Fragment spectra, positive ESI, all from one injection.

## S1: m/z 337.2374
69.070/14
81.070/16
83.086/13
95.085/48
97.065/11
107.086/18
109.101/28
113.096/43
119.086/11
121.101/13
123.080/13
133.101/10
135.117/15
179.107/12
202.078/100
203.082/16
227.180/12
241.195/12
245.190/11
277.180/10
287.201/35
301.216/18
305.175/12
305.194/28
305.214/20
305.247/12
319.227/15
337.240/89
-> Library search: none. Formula: undetermined. Neutral losses: H2O to 319.227, 2 H2O to 301.216. Low-mass fragments fit 135.117 C10H15+, 133.101 C10H13+, 123.080 C8H11O+, 121.101 C9H13+, 119.086 C9H11+, 113.096 C7H13O+, 109.101 C8H13+, 107.086 C8H11+, 97.065 C6H9O+, 95.085 C7H11+, 83.086 C6H11+, 81.070 C6H9+, 69.070 C5H9+. Eluted at 9.9 min.

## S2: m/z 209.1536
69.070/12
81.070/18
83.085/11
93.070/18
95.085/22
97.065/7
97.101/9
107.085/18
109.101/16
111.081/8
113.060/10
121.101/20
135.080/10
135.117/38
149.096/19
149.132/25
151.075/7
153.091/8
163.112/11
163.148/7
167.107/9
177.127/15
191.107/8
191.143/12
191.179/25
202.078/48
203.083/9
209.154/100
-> Ion C13H21O2+, likely [M+H]+ of C13H20O2; structure open. (p = 0.88). Eluted at 9.9 min.
Peak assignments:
69.070: C5H9+
81.070: C6H9+
83.085: C6H11+
93.070: C7H9+
95.085: C7H11+
97.065: C6H9O+
97.101: C7H13+
107.085: C8H11+
109.101: C8H13+
111.081: C7H11O+ (C6H10O lost)
113.060: C6H9O2+ (C7H12 lost)
121.101: C9H13+ (C4H8O2 lost)
135.080: C9H11O+ (C4H10O lost)
135.117: C10H15+ (C3H6O2 lost)
149.096: C10H13O+ (C3H8O lost)
149.132: C11H17+ (C2H4O2 lost)
151.075: C9H11O2+ (C4H10 lost)
153.091: C9H13O2+ (C4H8 lost)
163.112: C11H15O+ (C2H6O lost)
163.148: C12H19+ (CH2O2 lost)
167.107: C10H15O2+ (C3H6 lost)
177.127: C12H17O+ (CH4O lost)
191.143: C13H19O+ (H2O lost)
209.154: C13H21O2+ (precursor)

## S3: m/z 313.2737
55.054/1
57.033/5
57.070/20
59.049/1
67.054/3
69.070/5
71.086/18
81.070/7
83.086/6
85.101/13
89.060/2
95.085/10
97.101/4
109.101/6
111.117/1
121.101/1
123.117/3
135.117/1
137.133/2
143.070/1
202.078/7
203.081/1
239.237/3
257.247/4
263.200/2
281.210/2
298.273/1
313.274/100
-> Probably MG 16:0, C19H38O4, as [M+H-H2O]+. (p = 0.82). Eluted at 9.9 min.
Peak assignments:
55.054: C4H7+
57.033: C3H5O+
57.070: C4H9+
59.049: C3H7O+
67.054: C5H7+
69.070: C5H9+
71.086: C5H11+
81.070: C6H9+
83.086: C6H11+
85.101: C6H13+
95.085: C7H11+
97.101: C7H13+
109.101: C8H13+
111.117: C8H15+
121.101: C9H13+
123.117: C9H15+
135.117: C10H15+
137.133: C10H17+
143.070: C7H11O3+
239.237: C16H31O+ (C3H6O2 lost)
257.247: C16H33O2+ (C3H4O lost)
313.274: C19H37O3+ (precursor)

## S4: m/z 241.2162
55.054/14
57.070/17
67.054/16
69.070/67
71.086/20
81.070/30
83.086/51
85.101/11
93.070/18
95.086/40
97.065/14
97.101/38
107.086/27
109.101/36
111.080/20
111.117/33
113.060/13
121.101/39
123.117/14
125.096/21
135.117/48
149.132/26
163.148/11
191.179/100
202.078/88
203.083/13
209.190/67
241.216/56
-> Ion C15H29O2+, likely [M+H]+ of C15H28O2; structure open. Likely class: Fatty Acyls. (p = 0.75). Eluted at 9.9 min.
Peak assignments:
55.054: C4H7+
57.070: C4H9+
67.054: C5H7+
69.070: C5H9+
71.086: C5H11+
81.070: C6H9+
83.086: C6H11+
85.101: C6H13+
93.070: C7H9+
95.086: C7H11+
97.065: C6H9O+
97.101: C7H13+
107.086: C8H11+
109.101: C8H13+
111.080: C7H11O+
111.117: C8H15+
113.060: C6H9O2+
121.101: C9H13+
123.117: C9H15+
125.096: C8H13O+
163.148: C12H19+ (C3H10O2 lost)
191.179: C14H23+ (CH6O2 lost)
209.190: C14H25O+ (CH4O lost)
241.216: C15H29O2+ (precursor)

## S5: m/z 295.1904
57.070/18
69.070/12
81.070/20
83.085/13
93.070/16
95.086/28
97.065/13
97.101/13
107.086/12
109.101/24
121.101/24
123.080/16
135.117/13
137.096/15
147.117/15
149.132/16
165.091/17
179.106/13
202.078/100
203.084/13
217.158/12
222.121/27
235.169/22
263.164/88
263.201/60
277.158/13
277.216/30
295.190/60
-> Ion C17H27O4+, likely [M+H]+ of C17H26O4; structure open. (p = 0.83). Eluted at 9.9 min.
Peak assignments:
57.070: C4H9+
69.070: C5H9+
81.070: C6H9+
83.085: C6H11+
93.070: C7H9+
95.086: C7H11+
97.065: C6H9O+
97.101: C7H13+
107.086: C8H11+
109.101: C8H13+
121.101: C9H13+
123.080: C8H11O+
135.117: C10H15+
137.096: C9H13O+
147.117: C11H15+
149.132: C11H17+
165.091: C10H13O2+
179.106: C11H15O2+
217.158: C15H21O+ (C2H6O3 lost)
235.169: C15H23O2+ (C2H4O2 lost)
263.164: C16H23O3+ (CH4O lost)
295.190: C17H27O4+ (precursor)

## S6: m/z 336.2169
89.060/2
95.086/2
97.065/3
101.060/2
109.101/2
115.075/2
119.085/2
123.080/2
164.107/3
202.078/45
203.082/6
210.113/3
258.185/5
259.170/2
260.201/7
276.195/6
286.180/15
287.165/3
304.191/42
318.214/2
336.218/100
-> Tentative composition C19H30NO4+. (p = 0.57). Eluted at 9.9 min.
Peak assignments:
95.086: C7H11+
97.065: C6H9O+
101.060: C5H9O2+
109.101: C8H13+
115.075: C6H11O2+
119.085: C9H11+
123.080: C8H11O+
164.107: C10H14NO+
210.113: C11H16NO3+
258.185: C17H24NO+ (C2H6O3 lost)
259.170: C17H23O2+ (C2H7NO2 lost)
260.201: C17H26NO+ (C2H4O3 lost)
276.195: C17H26NO2+ (C2H4O2 lost)
286.180: C18H24NO2+ (CH6O2 lost)
304.191: C18H26NO3+ (CH4O lost)
336.218: C19H30NO4+ (precursor)

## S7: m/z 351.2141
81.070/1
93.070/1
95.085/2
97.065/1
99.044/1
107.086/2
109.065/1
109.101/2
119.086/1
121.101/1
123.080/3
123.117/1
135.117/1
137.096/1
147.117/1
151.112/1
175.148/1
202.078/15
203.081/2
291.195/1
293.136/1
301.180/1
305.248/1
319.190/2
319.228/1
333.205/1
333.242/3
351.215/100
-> Tentative composition C18H32NaO5+. Eluted at 9.9 min.

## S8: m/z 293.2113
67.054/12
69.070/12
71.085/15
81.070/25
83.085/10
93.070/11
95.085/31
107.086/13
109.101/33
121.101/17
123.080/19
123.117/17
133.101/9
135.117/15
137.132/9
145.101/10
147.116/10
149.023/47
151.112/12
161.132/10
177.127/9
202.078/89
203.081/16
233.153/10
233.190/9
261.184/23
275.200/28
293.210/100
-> Ion formula C18H29O3+; adduct and structure open. (p = 1.00). Eluted at 9.9 min.
Peak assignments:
67.054: C5H7+
69.070: C5H9+
71.085: C5H11+
81.070: C6H9+
83.085: C6H11+
93.070: C7H9+
95.085: C7H11+
107.086: C8H11+
109.101: C8H13+
121.101: C9H13+
123.080: C8H11O+
123.117: C9H15+
133.101: C10H13+
135.117: C10H15+
137.132: C10H17+
145.101: C11H13+
147.116: C11H15+
151.112: C10H15O+
161.132: C12H17+
177.127: C12H17O+
233.153: C15H21O2+ (C3H8O lost)
233.190: C16H25O+ (C2H4O2 lost)
261.184: C17H25O2+ (CH4O lost)
275.200: C18H27O2+ (H2O lost)
293.210: C18H29O3+ (precursor)

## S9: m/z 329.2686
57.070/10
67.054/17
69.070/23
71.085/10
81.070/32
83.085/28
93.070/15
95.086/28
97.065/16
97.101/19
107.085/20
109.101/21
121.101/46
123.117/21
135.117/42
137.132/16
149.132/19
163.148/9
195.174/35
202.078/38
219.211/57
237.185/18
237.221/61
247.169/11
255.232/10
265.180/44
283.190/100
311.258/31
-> Ion formula C19H37O4+; adduct and structure open. Likely class: Glycerolipids. (p = 1.00). Eluted at 9.9 min.
Peak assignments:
57.070: C4H9+
67.054: C5H7+
69.070: C5H9+
71.085: C5H11+
81.070: C6H9+
83.085: C6H11+
93.070: C7H9+
95.086: C7H11+
97.065: C6H9O+
97.101: C7H13+
107.085: C8H11+
109.101: C8H13+
121.101: C9H13+
123.117: C9H15+
135.117: C10H15+
137.132: C10H17+
149.132: C11H17+
163.148: C12H19+
195.174: C13H23O+
219.211: C16H27+
237.221: C16H29O+ (C3H8O3 lost)
255.232: C16H31O2+ (C3H6O2 lost)
311.258: C19H35O3+ (H2O lost)

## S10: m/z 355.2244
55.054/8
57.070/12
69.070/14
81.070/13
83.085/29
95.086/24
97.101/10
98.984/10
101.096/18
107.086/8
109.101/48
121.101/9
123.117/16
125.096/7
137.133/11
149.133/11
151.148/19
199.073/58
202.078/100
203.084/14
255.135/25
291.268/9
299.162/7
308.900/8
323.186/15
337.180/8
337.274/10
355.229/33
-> Tentative composition C16H36O6P+. This spectrum alone may not be enough to confirm it. (p = 0.59). Eluted at 9.9 min.
Peak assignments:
55.054: C4H7+
57.070: C4H9+
69.070: C5H9+
81.070: C6H9+
83.085: C6H11+
95.086: C7H11+
97.101: C7H13+
98.984: H4O4P+
101.096: C6H13O+
107.086: C8H11+
109.101: C8H13+
121.101: C9H13+
123.117: C9H15+
125.096: C8H13O+
137.133: C10H17+
149.133: C11H17+
151.148: C11H19+
199.073: C6H16O5P+
255.135: C10H24O5P+
299.162: C12H28O6P+ (C4H8 lost)
355.229: C16H36O6P+ (precursor)

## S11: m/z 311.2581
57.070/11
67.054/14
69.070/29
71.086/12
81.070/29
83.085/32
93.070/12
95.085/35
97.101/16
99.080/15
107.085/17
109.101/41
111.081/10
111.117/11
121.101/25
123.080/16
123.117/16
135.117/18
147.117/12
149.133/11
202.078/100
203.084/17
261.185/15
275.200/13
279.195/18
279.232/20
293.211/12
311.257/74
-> Ion formula C19H35O3+; adduct and structure open. (p = 1.00). Eluted at 9.9 min.
Peak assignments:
57.070: C4H9+
67.054: C5H7+
69.070: C5H9+
71.086: C5H11+
81.070: C6H9+
83.085: C6H11+
93.070: C7H9+
95.085: C7H11+
97.101: C7H13+
99.080: C6H11O+
107.085: C8H11+
109.101: C8H13+
111.081: C7H11O+
111.117: C8H15+
121.101: C9H13+
123.080: C8H11O+
123.117: C9H15+
135.117: C10H15+
147.117: C11H15+
149.133: C11H17+
279.232: C18H31O2+ (CH4O lost)
311.257: C19H35O3+ (precursor)

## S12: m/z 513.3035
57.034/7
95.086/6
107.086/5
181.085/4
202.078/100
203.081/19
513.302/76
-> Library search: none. Formula: undetermined. Low-mass fragments fit 107.086 C8H11+, 95.086 C7H11+, 57.034 C3H5O+. Eluted at 9.9 min.

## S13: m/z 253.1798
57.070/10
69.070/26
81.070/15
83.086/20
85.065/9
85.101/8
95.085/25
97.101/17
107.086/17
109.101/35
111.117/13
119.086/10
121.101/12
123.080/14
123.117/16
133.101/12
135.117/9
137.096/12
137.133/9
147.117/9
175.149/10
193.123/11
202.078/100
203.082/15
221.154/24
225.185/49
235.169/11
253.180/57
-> Ion formula C15H25O3+; adduct and structure open. (p = 1.00). Eluted at 10.0 min.
Peak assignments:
57.070: C4H9+
69.070: C5H9+
81.070: C6H9+
83.086: C6H11+
85.065: C5H9O+
85.101: C6H13+
95.085: C7H11+
97.101: C7H13+
107.086: C8H11+
109.101: C8H13+
111.117: C8H15+
119.086: C9H11+
121.101: C9H13+
123.080: C8H11O+
123.117: C9H15+
133.101: C10H13+
135.117: C10H15+
137.096: C9H13O+
137.133: C10H17+
147.117: C11H15+
175.149: C13H19+ (C2H6O3 lost)
193.123: C12H17O2+ (C3H8O lost)
221.154: C14H21O2+ (CH4O lost)
225.185: C14H25O2+ (CO lost)
235.169: C15H23O2+ (H2O lost)
253.180: C15H25O3+ (precursor)

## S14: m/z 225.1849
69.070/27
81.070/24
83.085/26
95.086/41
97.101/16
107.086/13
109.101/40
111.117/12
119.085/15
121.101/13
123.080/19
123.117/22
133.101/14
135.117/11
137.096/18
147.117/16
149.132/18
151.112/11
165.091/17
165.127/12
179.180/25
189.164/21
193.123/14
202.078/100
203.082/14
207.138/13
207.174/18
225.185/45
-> Ion formula C14H25O2+; adduct and structure open. (p = 1.00). Eluted at 10.0 min.
Peak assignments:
69.070: C5H9+
81.070: C6H9+
83.085: C6H11+
95.086: C7H11+
97.101: C7H13+
107.086: C8H11+
109.101: C8H13+
111.117: C8H15+
119.085: C9H11+
121.101: C9H13+
123.080: C8H11O+
123.117: C9H15+
135.117: C10H15+ (C4H10O2 lost)
137.096: C9H13O+ (C5H12O lost)
147.117: C11H15+ (C3H10O2 lost)
149.132: C11H17+ (C3H8O2 lost)
151.112: C10H15O+ (C4H10O lost)
165.127: C11H17O+ (C3H8O lost)
179.180: C13H23+ (CH2O2 lost)
189.164: C14H21+ (2 H2O lost)
207.174: C14H23O+ (H2O lost)
225.185: C14H25O2+ (precursor)

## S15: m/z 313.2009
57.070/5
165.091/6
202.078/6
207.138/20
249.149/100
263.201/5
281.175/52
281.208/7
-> Ion C17H29O5+, likely [M+H]+ of C17H28O5; structure open. (p = 0.87). Eluted at 10.0 min.
Peak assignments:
57.070: C4H9+
165.091: C10H13O2+
207.138: C13H19O2+
249.149: C15H21O3+ (C2H8O2 lost)
281.175: C16H25O4+ (CH4O lost)

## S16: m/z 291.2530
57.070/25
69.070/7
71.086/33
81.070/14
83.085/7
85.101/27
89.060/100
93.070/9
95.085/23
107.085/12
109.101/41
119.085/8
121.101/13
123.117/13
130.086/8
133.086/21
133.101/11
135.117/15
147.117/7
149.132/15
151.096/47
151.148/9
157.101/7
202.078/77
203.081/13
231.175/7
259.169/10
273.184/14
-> Ion C16H35O4+, likely [M+H]+ of C16H34O4; structure open. (p = 0.77). Eluted at 10.0 min.
Ranked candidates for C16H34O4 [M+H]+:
2-[2-(2-decoxyethoxy)ethoxy]ethanol, CCCCCCCCCCOCCOCCOCCO 37%
2-[2-[2-(7-methylnonoxy)ethoxy]ethoxy]ethanol, CCC(C)CCCCCCOCCOCCOCCO 4%
2-[2-[2-(3-methylnonoxy)ethoxy]ethoxy]ethanol, CCCCCCC(C)CCOCCOCCOCCO 4%
2-[2-[2-(4-methylnonoxy)ethoxy]ethoxy]ethanol, CCCCCC(C)CCCOCCOCCOCCO 3%
2-[2-[2-(6-methylnonoxy)ethoxy]ethoxy]ethanol, CCCC(C)CCCCCOCCOCCOCCO 3%
something else 49%
Peak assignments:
57.070: C4H9+
69.070: C5H9+
71.086: C5H11+
81.070: C6H9+
83.085: C6H11+
85.101: C6H13+
93.070: C7H9+
95.085: C7H11+
107.085: C8H11+
109.101: C8H13+
119.085: C9H11+
121.101: C9H13+
123.117: C9H15+
133.101: C10H13+
135.117: C10H15+
147.117: C11H15+
149.132: C11H17+
151.096: C6H15O4+
151.148: C11H19+

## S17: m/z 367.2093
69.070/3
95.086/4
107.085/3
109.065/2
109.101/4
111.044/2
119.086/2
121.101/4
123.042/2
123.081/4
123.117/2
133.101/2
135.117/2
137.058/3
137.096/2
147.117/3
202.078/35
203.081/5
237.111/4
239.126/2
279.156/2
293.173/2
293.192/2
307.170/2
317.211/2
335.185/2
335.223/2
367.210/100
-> Tentative composition C18H32NaO6+. Another ion of the same compound would help confirm this. Eluted at 10.0 min.

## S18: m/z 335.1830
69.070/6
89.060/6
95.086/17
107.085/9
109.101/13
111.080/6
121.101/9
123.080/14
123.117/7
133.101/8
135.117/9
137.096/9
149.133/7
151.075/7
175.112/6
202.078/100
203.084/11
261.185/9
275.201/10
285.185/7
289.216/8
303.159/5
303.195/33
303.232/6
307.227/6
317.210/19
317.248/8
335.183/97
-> Ion formula C17H28NaO5+; adduct and structure open. Another ion of the same compound would help confirm this. Eluted at 10.0 min.

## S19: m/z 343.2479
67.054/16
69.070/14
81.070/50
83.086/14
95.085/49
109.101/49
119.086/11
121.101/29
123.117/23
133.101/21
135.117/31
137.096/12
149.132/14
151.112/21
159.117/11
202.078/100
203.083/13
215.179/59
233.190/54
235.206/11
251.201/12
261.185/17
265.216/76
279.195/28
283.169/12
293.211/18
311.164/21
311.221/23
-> Ion C19H35O5+, likely [M+H]+ of C19H34O5; structure open. (p = 0.92). Eluted at 10.0 min.
Peak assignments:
67.054: C5H7+
69.070: C5H9+
81.070: C6H9+
83.086: C6H11+
95.085: C7H11+
109.101: C8H13+
119.086: C9H11+
121.101: C9H13+
123.117: C9H15+
133.101: C10H13+
135.117: C10H15+
137.096: C9H13O+
149.132: C11H17+
151.112: C10H15O+
159.117: C12H15+
215.179: C16H23+
233.190: C16H25O+
235.206: C16H27O+
251.201: C16H27O2+ (C3H8O3 lost)
261.185: C17H25O2+ (C2H10O3 lost)
265.216: C17H29O2+ (C2H6O3 lost)
279.195: C17H27O3+ (C2H8O2 lost)
293.211: C18H29O3+ (CH6O2 lost)
311.221: C18H31O4+ (CH4O lost)

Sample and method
Listed for the study as a whole: Synechococcus, environmental samples
Instrument: Orbitrap Exploris 480
Sample: method: Pos mode, MS2, Orbitrap Exploris 480, C18; material: DOM extract with medium algal extract (15 ug)
Project: DOM Interlab Ring Trial LCMS - Lab 26
